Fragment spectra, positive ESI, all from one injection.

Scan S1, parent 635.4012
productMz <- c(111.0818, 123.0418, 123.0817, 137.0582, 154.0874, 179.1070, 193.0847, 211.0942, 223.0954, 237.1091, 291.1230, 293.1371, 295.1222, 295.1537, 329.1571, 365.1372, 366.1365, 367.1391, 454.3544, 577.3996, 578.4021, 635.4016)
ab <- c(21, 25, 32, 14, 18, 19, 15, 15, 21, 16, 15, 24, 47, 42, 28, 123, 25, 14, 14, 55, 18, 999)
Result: Small ions: 154.0874 C8H12NO2+. It comes off at 387 s.

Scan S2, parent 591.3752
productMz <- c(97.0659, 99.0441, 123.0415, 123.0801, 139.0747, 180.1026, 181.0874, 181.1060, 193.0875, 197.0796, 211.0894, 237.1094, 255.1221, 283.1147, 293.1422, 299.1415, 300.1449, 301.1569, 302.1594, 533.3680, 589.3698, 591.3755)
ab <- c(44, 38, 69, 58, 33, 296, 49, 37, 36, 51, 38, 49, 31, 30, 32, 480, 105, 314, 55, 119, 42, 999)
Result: Small ions: 97.0659 C6H9O+. It comes off at 388 s.

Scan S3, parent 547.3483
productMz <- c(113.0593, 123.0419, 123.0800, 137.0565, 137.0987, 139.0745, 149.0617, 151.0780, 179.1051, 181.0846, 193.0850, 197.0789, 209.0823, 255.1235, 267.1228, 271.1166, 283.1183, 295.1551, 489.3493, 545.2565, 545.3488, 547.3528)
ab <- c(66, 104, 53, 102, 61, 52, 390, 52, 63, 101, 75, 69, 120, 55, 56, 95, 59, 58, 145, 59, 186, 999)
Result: Unknown. It comes off at 388 s.

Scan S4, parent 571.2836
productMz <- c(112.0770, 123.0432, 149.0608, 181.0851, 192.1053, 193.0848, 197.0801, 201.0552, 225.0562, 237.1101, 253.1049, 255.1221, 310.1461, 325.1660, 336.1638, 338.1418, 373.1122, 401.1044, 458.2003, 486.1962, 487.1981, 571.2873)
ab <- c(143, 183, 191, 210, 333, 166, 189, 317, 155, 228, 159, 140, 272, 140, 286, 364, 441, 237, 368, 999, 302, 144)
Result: Tentative composition C34H39N2O6+. The call may need more than this one scan. (p = 0.59). It comes off at 391 s.
Candidates, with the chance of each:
  Piperine, O=C(C=CC=Cc1ccc2c(c1)OCO2)N1CCCCC1 as [2M+H]+: 30%
  O=C(C=CC1C(c2ccc3c(c2)OCO3)C(C=CC(=O)N2CCCCC2)C1c1ccc2c(c1)OCO2)N1CCCCC1 as [M+H]+: 4%
  other: 66%
Peak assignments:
  149.0608: C9H9O2+
  181.0851: C10H13O3+
  193.0848: C11H13O3+
  197.0801: C10H13O4+
  201.0552: C12H9O3+
  225.0562: C14H9O3+
  237.1101: C13H17O4+
  253.1049: C13H17O5+
  255.1221: C13H19O5+
  325.1660: C17H25O6+
  401.1044: C24H17O6+ loss of C10H22N2

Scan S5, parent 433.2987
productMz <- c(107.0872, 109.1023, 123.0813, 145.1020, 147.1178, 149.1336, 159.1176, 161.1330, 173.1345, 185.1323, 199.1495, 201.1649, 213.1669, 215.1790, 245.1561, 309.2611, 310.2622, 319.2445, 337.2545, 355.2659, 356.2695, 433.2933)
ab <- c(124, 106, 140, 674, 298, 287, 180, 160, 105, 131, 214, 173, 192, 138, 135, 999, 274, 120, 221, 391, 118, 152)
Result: Ion C26H41O5+, likely [M+H]+ of C26H40O5; structure open. Class: Steroids and steroid derivatives. (p = 0.85). It comes off at 393 s.
Candidates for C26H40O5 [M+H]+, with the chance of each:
  CC(=O)OC1CCC2(C)C(CCC3C2CC(=O)C2(C)C(C(C)CCC(=O)O)CCC32)C1: 48%
  other: 52%
Peak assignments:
  109.1023: C8H13+
  145.1020: C11H13+
  147.1178: C11H15+
  149.1336: C11H17+
  159.1176: C12H15+
  161.1330: C12H17+
  185.1323: C14H17+
  199.1495: C15H19+
  201.1649: C15H21+
  215.1790: C16H23+
  319.2445: C24H31+ loss of C2H10O5
  337.2545: C24H33O+ loss of C2H8O4
  355.2659: C24H35O2+ loss of C2H6O3
  433.2933: C26H41O5+ (precursor)

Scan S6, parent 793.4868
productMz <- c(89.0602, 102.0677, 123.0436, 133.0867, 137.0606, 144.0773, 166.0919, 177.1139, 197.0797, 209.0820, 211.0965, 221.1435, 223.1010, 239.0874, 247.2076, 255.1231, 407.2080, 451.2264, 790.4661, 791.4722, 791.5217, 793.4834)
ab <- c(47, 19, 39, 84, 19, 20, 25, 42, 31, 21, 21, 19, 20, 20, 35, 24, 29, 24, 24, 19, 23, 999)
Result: Small ions: 89.0602 C4H9O2+. It comes off at 401 s.

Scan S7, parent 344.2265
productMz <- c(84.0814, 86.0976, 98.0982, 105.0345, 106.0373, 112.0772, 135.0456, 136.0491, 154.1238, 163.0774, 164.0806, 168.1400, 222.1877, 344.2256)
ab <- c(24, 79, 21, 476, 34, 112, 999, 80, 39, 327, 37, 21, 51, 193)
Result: Tentative composition C14H34NO8+. The call may need more than this one scan. Some main peaks are unassigned, so the spectrum may be mixed. It comes off at 402 s.

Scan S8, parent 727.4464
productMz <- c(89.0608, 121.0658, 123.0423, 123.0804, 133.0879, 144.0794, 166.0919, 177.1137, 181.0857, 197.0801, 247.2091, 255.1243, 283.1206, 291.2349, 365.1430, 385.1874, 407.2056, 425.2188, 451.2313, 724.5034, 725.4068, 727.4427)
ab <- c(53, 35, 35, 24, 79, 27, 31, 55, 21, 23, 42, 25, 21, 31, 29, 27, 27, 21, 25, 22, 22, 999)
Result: Small ions: 121.0658 C8H9O+, 89.0608 C4H9O2+. It comes off at 403 s.

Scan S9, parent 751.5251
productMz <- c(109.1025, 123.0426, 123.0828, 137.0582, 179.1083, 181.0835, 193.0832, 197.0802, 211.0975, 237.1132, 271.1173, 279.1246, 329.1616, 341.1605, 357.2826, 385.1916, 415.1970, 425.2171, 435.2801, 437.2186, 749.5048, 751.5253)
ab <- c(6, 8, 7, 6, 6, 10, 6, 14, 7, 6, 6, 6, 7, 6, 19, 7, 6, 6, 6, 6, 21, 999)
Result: Small ions: 109.1025 C8H13+. It comes off at 416 s.

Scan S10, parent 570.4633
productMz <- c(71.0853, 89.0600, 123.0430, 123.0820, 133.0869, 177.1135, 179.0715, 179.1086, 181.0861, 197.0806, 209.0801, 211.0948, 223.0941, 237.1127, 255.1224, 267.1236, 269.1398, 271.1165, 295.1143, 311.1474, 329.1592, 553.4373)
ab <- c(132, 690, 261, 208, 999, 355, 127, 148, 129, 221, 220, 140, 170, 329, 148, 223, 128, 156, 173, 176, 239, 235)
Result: Tentative composition C29H64NO9+. The call may need more than this one scan. (p = 0.56). It comes off at 435 s.
Candidates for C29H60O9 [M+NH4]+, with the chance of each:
  CCCCCCCCCCCCCOCCOCCOCCOCCOCCOCCOCCOCCO: 12%
  other: 88%
Peak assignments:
  71.0853: C5H11+
  89.0600: C4H9O2+
  133.0869: C6H13O3+
  177.1135: C8H17O4+
  179.0715: C10H11O3+
  181.0861: C10H13O3+
  197.0806: C10H13O4+
  209.0801: C11H13O4+
  211.0948: C11H15O4+
  237.1127: C13H17O4+
  255.1224: C13H19O5+
  269.1398: C14H21O5+

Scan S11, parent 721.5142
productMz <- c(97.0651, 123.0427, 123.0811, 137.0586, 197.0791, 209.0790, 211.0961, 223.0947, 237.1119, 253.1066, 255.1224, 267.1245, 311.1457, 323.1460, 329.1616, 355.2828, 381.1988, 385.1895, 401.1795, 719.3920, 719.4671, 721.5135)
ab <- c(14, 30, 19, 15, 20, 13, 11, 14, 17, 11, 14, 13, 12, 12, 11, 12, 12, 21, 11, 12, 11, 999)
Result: Unknown. It comes off at 437 s.

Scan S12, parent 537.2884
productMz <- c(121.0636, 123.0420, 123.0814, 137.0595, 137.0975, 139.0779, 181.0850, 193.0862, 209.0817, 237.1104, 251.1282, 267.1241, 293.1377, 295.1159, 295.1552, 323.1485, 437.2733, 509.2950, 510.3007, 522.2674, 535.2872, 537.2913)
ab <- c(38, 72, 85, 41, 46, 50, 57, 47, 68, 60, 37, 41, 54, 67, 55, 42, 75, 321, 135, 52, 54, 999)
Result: Mass differences fit CO to 509.2950. It comes off at 466 s.

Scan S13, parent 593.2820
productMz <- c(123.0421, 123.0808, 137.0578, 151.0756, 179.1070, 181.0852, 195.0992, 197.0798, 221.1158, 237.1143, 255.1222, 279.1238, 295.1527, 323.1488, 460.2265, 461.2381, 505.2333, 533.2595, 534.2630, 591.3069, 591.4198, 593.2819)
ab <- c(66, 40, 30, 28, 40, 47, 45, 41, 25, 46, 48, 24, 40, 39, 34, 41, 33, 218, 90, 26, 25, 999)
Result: Mass differences fit C2H4O2 to 533.2595, C5H8O4 to 461.2381. It comes off at 486 s.

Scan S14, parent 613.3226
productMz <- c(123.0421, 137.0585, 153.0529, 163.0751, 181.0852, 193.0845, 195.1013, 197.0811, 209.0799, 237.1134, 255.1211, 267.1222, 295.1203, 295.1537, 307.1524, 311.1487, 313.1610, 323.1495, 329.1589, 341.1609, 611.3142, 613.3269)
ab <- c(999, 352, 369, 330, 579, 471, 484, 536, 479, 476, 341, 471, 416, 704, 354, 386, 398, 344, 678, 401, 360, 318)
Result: No confident match or formula. It comes off at 523 s.

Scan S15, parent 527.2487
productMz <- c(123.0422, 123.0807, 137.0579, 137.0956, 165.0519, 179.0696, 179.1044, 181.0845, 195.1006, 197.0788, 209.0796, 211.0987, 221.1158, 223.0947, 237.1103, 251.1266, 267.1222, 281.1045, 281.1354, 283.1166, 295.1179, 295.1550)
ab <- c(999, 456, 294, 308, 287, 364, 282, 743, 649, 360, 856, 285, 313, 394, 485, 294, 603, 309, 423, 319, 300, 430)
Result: No annotation. It comes off at 560 s.

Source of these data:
Organism or sample type: Homo sapiens
Mass spectrometer: maXis
Method: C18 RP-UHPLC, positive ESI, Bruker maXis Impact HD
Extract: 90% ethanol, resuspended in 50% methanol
Material: feces (swab extract)
Title: feeding study
